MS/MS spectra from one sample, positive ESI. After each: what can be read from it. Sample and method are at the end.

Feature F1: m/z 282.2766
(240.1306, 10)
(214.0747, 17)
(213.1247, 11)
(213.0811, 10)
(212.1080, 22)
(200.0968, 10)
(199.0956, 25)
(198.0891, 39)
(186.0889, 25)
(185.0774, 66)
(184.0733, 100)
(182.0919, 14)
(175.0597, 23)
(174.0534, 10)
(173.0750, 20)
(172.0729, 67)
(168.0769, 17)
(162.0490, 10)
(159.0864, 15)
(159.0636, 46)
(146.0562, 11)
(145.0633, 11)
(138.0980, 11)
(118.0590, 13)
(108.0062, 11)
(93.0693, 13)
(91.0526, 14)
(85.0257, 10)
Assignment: No annotation. Retention time: 6.6 min.

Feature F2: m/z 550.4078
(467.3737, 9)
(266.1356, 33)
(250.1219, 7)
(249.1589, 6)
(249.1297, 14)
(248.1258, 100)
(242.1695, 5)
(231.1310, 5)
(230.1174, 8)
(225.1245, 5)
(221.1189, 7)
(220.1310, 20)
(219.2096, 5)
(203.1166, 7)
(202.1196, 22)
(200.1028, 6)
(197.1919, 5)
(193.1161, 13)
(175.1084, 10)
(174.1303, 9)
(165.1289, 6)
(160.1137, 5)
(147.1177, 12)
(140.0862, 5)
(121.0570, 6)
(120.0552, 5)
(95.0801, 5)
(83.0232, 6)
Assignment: Low-mass fragments fit 147.1177 C11H15+, 83.0232 C3H3N2O+. Retention time: 10.1 min.

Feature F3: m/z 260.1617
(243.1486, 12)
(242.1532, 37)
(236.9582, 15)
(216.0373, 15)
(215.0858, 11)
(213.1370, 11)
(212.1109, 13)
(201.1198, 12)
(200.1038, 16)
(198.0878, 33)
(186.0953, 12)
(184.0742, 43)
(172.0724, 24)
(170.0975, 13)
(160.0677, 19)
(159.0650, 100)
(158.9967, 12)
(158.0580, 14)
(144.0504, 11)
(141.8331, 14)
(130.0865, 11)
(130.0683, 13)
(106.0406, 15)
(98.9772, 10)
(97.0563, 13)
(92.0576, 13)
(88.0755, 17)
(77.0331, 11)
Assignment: Low-mass fragments fit 88.0755 C4H10NO+. Retention time: 4.5 min.

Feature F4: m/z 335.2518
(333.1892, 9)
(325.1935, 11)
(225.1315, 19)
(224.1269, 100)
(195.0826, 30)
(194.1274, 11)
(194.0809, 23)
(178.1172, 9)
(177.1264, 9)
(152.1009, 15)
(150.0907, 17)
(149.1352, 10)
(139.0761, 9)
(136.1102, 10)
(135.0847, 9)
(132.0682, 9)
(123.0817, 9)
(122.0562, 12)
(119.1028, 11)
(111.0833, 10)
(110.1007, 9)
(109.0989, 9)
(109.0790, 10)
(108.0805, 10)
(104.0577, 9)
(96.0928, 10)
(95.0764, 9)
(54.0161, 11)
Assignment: Low-mass fragments fit 108.0805 C7H10N+. Retention time: 8.5 min.

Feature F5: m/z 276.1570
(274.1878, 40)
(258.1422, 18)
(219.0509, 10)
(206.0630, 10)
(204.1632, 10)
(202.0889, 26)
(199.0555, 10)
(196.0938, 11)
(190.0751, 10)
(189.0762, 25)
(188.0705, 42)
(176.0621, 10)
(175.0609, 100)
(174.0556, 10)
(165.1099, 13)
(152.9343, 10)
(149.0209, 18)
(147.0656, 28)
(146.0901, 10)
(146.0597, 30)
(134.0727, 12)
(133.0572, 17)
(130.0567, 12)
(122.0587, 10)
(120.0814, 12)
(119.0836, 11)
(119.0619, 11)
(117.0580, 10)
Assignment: Tentative composition C16H22NO3+. A better scan would help confirm this. Some main peaks are unassigned, so the spectrum may be mixed. Retention time: 12.7 min.

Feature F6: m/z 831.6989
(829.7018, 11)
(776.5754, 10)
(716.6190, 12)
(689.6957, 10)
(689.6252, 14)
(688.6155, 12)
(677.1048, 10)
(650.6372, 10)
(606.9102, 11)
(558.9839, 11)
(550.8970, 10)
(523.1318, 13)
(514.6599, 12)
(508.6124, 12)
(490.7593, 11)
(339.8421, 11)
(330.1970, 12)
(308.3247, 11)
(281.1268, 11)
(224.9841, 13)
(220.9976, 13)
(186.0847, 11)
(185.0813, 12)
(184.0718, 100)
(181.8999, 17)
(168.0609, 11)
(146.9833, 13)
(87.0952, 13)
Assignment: Tentative composition C47H96N2O7P+. A better scan would help confirm this. Retention time: 13.3 min.

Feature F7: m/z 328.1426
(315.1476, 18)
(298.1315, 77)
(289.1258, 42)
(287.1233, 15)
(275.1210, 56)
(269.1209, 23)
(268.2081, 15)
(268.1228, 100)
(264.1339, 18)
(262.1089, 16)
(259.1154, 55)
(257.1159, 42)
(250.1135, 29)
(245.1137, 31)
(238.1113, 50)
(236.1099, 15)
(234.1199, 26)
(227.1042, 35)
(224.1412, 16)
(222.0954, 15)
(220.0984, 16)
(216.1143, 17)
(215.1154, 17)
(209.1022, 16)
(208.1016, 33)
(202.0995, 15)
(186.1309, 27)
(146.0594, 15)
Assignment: Precursor loses CH2O to 298.1315, C2H4O2 to 268.1228. Retention time: 5.5 min.

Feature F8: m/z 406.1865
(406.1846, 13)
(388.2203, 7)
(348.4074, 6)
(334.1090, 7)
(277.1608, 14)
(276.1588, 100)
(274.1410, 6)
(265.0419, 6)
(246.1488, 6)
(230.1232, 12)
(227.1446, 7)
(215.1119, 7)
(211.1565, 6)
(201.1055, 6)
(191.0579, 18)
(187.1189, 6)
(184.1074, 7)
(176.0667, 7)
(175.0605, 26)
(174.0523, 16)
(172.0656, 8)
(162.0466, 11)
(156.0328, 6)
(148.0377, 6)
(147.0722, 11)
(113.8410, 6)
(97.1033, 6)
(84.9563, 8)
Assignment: Tentative composition C21H28NO7+. Estimated probability 0.59. Retention time: 5.2 min.

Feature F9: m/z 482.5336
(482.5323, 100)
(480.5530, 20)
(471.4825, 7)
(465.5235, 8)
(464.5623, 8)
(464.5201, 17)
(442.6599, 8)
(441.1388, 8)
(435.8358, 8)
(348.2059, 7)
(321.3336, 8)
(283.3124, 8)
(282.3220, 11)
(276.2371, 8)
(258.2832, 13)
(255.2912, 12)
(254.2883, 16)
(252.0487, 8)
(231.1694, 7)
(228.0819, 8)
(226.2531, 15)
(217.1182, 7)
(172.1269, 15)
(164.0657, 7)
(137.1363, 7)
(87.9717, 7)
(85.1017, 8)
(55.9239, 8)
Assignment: Precursor loses H2O to 464.5201. Composition C32H68NO+; not identified further. A better scan would help confirm this. Retention time: 12.9 min.

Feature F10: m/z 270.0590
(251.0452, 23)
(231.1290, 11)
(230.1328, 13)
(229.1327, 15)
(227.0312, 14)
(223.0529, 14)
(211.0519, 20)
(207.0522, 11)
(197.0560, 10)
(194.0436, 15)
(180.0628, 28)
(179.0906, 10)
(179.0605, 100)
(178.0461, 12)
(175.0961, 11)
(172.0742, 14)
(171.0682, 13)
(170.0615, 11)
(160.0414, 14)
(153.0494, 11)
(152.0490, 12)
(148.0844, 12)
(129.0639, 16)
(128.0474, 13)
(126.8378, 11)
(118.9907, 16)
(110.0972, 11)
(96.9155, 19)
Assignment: Tentative composition C14H9N2O4+. The selected precursor is its M+1 isotope peak. Retention time: 4.2 min.

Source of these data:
Sample origin: Pseudomonas aeruginosa
Acquired on: maXis
Study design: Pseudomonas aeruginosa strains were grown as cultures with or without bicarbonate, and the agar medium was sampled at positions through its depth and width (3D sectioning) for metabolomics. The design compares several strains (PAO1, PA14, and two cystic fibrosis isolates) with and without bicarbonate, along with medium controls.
Sample: treatment: bicarbonate; strain: PA14
Project: Bicarbonate and Pseudomonas 3D
MassIVE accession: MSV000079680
